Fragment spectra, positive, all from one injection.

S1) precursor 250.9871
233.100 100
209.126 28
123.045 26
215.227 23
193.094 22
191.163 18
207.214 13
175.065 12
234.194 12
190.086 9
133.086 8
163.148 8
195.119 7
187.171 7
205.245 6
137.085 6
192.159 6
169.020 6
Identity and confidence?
Reads as inorganic or metal-containing ion. A better scan would help confirm this. Estimated probability 0.78. tR 79.5 min.

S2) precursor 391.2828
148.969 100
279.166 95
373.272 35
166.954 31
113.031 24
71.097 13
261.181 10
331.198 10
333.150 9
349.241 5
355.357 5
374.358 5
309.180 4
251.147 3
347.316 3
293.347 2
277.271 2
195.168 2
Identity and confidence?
Best ion formula, uncertain: C24H39O4+. Much of the strong signal is not assigned to this ion. tR 79.4 min.

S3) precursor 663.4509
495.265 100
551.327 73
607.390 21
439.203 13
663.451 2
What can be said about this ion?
Tentatively Tris(2,4-di-tert-butylphenyl)phosphate, CC(C)(C)c1ccc(OP(=O)(Oc2ccc(C(C)(C)C)cc2C(C)(C)C)Oc2ccc(C(C)(C)C)cc2C(C)(C)C)c(C(C)(C)C)c1 (C42H63O4P, [M+H]+). Estimated probability 0.54. tR 78.9 min.
Assigned peaks: 663.451 C42H64O4P+ precursor; 607.390 C38H56O4P+ (loss of C4H8); 551.327 C34H48O4P+; 495.265 C30H40O4P+; 439.203 C26H32O4P+
Chance of each structure for C42H63O4P [M+H]+: Tris(2,4-di-tert-butylphenyl)phosphate, CC(C)(C)c1ccc(OP(=O)(Oc2ccc(C(C)(C)C)cc2C(C)(C)C)Oc2ccc(C(C)(C)C)cc2C(C)(C)C)c(C(C)(C)C)c1: 0.54; tris(3,5-ditert-butylphenyl) phosphate, CC(C)(C)c1cc(OP(=O)(Oc2cc(C(C)(C)C)cc(C(C)(C)C)c2)Oc2cc(C(C)(C)C)cc(C(C)(C)C)c2)cc(C(C)(C)C)c1: 0.04; not listed: 0.42

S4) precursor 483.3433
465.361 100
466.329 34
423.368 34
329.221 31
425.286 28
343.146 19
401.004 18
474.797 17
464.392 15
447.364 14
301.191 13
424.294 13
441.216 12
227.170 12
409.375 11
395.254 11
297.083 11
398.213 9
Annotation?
Best ion formula, uncertain: C29H48NaO4+. A better scan would help confirm this. tR 78.4 min.

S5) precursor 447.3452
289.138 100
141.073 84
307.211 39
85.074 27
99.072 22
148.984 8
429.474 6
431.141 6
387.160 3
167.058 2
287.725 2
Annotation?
Best ion formula, uncertain: C28H47O4+. A better scan would help confirm this. Much of the strong signal is not assigned to this ion. tR 78.9 min.

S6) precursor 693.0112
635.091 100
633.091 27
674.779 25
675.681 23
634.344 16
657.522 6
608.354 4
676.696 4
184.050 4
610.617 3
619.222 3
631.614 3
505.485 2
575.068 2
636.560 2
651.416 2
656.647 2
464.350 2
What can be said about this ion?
Reads as inorganic or metal-containing ion. A better scan would help confirm this. Estimated probability 0.78. tR 78.8 min.

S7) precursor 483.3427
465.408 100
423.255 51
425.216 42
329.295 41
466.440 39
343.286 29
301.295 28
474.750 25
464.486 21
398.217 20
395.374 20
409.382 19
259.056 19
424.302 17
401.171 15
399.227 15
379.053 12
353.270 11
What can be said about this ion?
Best ion formula, uncertain: C29H48NaO4+. A better scan would help confirm this. tR 79.5 min.

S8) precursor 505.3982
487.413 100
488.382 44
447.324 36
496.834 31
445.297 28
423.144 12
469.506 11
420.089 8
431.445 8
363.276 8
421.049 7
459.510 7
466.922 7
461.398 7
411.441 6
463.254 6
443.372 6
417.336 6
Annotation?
Best ion formula, uncertain: C30H53N2O4+. A better scan would help confirm this. tR 79.4 min.

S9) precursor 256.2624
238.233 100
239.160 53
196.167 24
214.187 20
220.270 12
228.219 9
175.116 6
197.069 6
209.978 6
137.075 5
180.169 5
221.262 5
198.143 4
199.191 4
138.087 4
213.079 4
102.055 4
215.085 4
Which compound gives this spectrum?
Best ion formula, uncertain: C16H34NO+. Much of the strong signal is not assigned to this ion. tR 78.4 min.

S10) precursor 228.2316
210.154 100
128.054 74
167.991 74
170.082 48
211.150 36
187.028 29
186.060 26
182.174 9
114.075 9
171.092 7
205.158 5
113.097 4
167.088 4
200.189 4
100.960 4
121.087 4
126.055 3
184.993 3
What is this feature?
Best ion formula, uncertain: C14H30NO+. A better scan would help confirm this. Much of the strong signal is not assigned to this ion. tR 79.1 min.

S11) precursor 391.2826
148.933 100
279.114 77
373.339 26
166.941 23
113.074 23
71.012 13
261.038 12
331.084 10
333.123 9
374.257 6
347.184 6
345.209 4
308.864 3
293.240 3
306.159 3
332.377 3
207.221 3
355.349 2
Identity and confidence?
Best ion formula, uncertain: C24H39O4+. A better scan would help confirm this. Much of the strong signal is not assigned to this ion. tR 78.3 min.

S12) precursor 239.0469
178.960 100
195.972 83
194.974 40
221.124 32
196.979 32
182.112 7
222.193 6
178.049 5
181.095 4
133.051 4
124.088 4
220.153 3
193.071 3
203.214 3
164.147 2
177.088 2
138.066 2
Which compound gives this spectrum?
Reads as inorganic or metal-containing ion. Estimated probability 0.80. tR 78.5 min.

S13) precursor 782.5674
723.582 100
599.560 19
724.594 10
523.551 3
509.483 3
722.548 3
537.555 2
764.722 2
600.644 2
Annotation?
Best ion formula, uncertain: C44H81NO8P+. tR 78.4 min.

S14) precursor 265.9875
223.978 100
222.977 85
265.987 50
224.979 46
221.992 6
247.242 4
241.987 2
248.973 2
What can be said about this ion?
Reads as inorganic or metal-containing ion. Estimated probability 0.80. tR 79.2 min.

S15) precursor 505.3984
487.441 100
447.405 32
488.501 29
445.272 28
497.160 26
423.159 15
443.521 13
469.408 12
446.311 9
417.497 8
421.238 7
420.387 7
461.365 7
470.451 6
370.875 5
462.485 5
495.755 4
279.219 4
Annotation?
Best ion formula, uncertain: C30H53N2O4+. A better scan would help confirm this. Much of the strong signal is not assigned to this ion. tR 78.3 min.

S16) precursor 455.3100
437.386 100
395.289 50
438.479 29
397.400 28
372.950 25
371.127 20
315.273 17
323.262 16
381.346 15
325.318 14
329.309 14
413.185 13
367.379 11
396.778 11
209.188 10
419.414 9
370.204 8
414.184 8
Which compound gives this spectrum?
Best ion formula, uncertain: C27H44NaO4+. This ion alone may not settle the call. tR 78.7 min.

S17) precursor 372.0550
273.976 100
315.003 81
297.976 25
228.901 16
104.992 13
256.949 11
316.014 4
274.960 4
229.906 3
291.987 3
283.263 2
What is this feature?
Reads as inorganic or metal-containing ion. Estimated probability 0.80. tR 78.6 min.

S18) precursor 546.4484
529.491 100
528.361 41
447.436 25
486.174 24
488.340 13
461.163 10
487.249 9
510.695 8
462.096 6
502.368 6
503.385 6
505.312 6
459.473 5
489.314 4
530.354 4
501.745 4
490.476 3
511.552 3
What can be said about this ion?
Best ion formula, uncertain: C34H60NO4+. A better scan would help confirm this. Much of the strong signal is not assigned to this ion. tR 79.3 min.

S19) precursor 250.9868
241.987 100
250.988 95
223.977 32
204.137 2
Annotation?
Reads as inorganic or metal-containing ion. Estimated probability 0.80. tR 78.4 min.

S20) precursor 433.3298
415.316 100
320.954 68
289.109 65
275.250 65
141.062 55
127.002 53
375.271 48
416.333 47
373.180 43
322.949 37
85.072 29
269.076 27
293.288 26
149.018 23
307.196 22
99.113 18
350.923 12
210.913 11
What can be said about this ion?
Best ion formula, uncertain: C27H45O4+. A better scan would help confirm this. Much of the strong signal is not assigned to this ion. tR 78.5 min.

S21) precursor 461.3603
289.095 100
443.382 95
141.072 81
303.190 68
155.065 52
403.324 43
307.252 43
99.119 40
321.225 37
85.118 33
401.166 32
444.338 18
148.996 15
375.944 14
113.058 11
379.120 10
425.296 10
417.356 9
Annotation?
Best ion formula, uncertain: C29H49O4+. A better scan would help confirm this. Much of the strong signal is not assigned to this ion. tR 79.0 min.

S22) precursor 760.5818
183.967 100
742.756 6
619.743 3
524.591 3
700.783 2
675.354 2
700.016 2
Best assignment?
Best ion formula, uncertain: C42H83NO8P+. A better scan would help confirm this. tR 78.3 min.

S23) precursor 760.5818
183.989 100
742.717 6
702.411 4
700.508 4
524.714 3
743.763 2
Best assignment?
The ion is C42H83NO8P+. A better scan would help confirm this. tR 79.4 min.

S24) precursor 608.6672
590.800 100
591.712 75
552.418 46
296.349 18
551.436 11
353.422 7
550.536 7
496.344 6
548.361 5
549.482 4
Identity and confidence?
Reads as inorganic or metal-containing ion. A better scan would help confirm this. Estimated probability 0.78. tR 78.5 min.

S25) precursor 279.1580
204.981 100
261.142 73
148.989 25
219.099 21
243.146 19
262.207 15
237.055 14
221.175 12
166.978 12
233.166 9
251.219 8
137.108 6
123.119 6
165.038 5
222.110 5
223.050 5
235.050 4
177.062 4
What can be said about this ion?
The ion is C16H23O4+. A better scan would help confirm this. Much of the strong signal is not assigned to this ion. tR 78.8 min.

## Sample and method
Sample origin: Homo sapiens
MS platform: LTQ Orbitrap Velos
Material: Calu-3 2B4 cells
Treatment: MERS-CoV delta16 mutant infection
Method: lipidomics, positive mode
Time: 18 hours
Dataset: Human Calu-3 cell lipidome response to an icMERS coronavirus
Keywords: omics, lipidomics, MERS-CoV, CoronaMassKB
